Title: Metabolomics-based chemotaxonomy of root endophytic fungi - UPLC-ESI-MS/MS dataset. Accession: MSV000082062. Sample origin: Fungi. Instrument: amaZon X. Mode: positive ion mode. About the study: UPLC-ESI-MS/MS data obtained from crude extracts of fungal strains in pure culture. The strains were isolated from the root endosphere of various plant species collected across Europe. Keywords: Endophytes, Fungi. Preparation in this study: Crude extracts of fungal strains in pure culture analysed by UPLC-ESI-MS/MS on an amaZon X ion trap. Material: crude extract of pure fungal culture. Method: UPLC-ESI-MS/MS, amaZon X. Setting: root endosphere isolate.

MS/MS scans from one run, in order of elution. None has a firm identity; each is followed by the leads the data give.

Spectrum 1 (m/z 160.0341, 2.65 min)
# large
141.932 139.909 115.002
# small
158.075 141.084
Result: Likely inorganic or metal-containing ion. Confidence 0.65.

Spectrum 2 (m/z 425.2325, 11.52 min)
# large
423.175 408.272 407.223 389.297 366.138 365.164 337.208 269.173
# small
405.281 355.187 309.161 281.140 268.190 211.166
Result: Best ion formula, uncertain: C26H33O5+. Much of the strong signal is not assigned to this ion.
